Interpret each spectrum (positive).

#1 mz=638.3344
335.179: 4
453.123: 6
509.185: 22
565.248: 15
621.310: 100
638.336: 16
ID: Tentative composition C33H54NO7P2+. Estimated probability 0.59. Elutes at 281 s.
Possible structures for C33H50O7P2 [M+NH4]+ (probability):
- CC(C)(C)c1ccc(OP2OCC3(CO2)COP(=O)(Oc2ccc(C(C)(C)C)cc2C(C)(C)C)OC3)c(C(C)(C)C)c1: 39%
- none of these: 61%
Annotated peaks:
- 638.336: C33H54NO7P2+ precursor
- 621.310: C33H51O7P2+
- 565.248: C29H43O7P2+
- 509.185: C25H35O7P2+
- 453.123: C21H27O7P2+

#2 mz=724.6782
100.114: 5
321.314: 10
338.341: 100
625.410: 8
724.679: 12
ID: Tentative composition C45H90NO5+. Estimated probability 0.66. Elutes at 282 s.
Annotated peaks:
- 724.679: C45H90NO5+ precursor
- 338.341: C22H44NO+
- 321.314: C22H41O+

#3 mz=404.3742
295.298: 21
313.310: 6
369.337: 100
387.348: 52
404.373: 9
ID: A weak lead: MG 20:0, C23H46O4, [M+NH4]+. Estimated probability 0.52. Elutes at 286 s.
Annotated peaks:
- 404.373: C23H50NO4+ precursor
- 387.348: C23H47O4+
- 369.337: C23H45O3+
- 313.310: C20H41O2+
- 295.298: C20H39O+

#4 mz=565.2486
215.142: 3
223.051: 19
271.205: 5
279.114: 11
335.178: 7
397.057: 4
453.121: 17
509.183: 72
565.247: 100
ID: Tentative composition C29H43O7P2+. Estimated probability 0.58. Elutes at 288 s.
Annotated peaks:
- 565.247: C29H43O7P2+ precursor
- 509.183: C25H35O7P2+
- 453.121: C21H27O7P2+
- 397.057: C17H19O7P2+
- 271.205: C19H27O+
- 215.142: C15H19O+

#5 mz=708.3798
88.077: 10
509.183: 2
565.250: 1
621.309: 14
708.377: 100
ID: Small ions: 88.077 C4H10NO+. Formula candidates: C33H58NO15+ (score 0.17, explains 100%). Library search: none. Elutes at 290 s.

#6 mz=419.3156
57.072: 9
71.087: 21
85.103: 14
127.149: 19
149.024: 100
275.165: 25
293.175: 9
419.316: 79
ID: [M+H]+ of C26H42O4; probably Diisononyl phthalate, CC(C)CCCCCCOC(=O)c1ccccc1C(=O)OCCCCCCC(C)C or a near isomer. Class: Benzene and substituted derivatives. Estimated probability 0.76. Elutes at 301 s.
Possible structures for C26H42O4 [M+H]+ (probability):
- Diisononyl phthalate, CC(C)CCCCCCOC(=O)c1ccccc1C(=O)OCCCCCCC(C)C: 76%
- Bis(3,5,5-trimethylhexyl) phthalate, CC(CCOC(=O)c1ccccc1C(=O)OCCC(C)CC(C)(C)C)CC(C)(C)C: 8%
- none of these: 16%
Annotated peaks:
- 419.316: C26H43O4+ precursor
- 293.175: C17H25O4+
- 275.165: C17H23O3+
- 149.024: C8H5O3+
- 127.149: C9H19+
- 85.103: C6H13+

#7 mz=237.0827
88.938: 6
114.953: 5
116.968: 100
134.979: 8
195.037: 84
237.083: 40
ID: Likely calcium adduct ion: CaC8H21O3S+. Estimated probability 0.93. Elutes at 301 s.

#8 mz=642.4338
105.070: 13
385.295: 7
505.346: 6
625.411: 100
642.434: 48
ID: Tentative composition C38H60NO7+. Estimated probability 0.51. Elutes at 303 s.
Possible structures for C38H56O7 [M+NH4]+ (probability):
- CCCCCCCCCCCCCCCC(=O)OCC(O)C1OC(c2ccc(C)cc2)OC2COC(c3ccc(C)cc3)OC21 (in silico): 10%
- none of these: 90%
Annotated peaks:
- 642.434: C38H60NO7+ precursor
- 625.411: C38H57O7+
- 385.295: C22H41O5+
- 105.070: C8H9+

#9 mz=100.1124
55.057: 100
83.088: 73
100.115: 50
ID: Ion formula C6H14N+; adduct and structure open. Elutes at 306 s.

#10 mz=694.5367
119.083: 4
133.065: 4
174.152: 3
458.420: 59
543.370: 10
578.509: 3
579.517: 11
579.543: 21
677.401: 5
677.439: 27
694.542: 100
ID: Tentative composition C37H77NO8P+. Class: Glycerophospholipids. This scan alone may not settle the call. Estimated probability 0.83. Elutes at 308 s.
Annotated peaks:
- 694.542: C37H77NO8P+ precursor
- 579.517: C33H72O5P+
- 458.420: C27H56NO4+
- 133.065: C9H9O+

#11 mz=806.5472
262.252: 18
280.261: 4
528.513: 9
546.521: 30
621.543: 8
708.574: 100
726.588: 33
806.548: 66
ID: A weak lead: SHexCer 36:2;O2, C42H79NO11S, [M+H]+. Estimated probability 0.53. Elutes at 308 s.
Annotated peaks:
- 806.548: C42H80NO11S+ precursor
- 726.588: C42H80NO8+
- 708.574: C42H78NO7+
- 621.543: C39H73O5+
- 528.513: C36H66NO+
- 262.252: C18H32N+

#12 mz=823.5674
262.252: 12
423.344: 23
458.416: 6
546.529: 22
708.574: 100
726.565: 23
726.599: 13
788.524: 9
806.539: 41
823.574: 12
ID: A weak lead: SHexCer 36:2;O2, C42H79NO11S, [M+NH4]+. Estimated probability 0.58. Elutes at 308 s.
Annotated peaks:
- 823.574: C42H83N2O11S+ precursor
- 806.539: C42H80NO11S+
- 546.529: C36H68NO2+
- 262.252: C18H32N+

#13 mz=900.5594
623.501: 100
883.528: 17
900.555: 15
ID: Likely formula C47H79O13P ([M+NH4]+, ion C47H83NO13P+). Class: Glycerophospholipids. Estimated probability 0.90. Elutes at 308 s.
Annotated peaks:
- 900.555: C47H83NO13P+ precursor
- 883.528: C47H80O13P+

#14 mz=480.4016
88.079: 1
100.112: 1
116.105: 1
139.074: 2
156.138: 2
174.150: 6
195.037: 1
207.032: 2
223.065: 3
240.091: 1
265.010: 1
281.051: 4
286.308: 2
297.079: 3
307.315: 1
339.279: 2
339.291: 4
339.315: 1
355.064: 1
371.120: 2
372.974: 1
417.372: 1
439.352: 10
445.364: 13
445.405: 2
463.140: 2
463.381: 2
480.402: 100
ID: Tentative composition C29H54NO4+. This scan alone may not settle the call. Elutes at 309 s.

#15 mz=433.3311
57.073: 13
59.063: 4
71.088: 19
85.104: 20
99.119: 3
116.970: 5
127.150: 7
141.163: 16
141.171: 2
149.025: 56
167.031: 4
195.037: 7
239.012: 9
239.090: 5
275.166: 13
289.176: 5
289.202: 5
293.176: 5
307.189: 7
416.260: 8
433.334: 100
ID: Likely formula C27H44O4 ([M+H]+, ion C27H45O4+). This scan alone may not settle the call. Estimated probability 0.91. Elutes at 313 s.
Possible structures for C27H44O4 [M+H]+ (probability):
- 2-O-decyl 1-O-nonyl benzene-1,2-dicarboxylate, CCCCCCCCCCOC(=O)c1ccccc1C(=O)OCCCCCCCCC: 6%
- C=CC(C)(C)OC(=O)C(C)C1CCC2C3C(O)CC4CC(O)CCC4(C)C3CCC12C: 4%
- none of these: 90%
Annotated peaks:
- 433.334: C27H45O4+ precursor
- 307.189: C18H27O4+
- 293.176: C17H25O4+
- 275.166: C17H23O3+
- 149.025: C8H5O3+
- 141.163: C10H21+

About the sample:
Organism or sample type: Mus musculus
Material: sciatic nerve
Genotype: ob/+ heterozygote
Time: 36 weeks of age
Method: QTOF positive mode
Strain: BTBR
Treatment: control diet
Title: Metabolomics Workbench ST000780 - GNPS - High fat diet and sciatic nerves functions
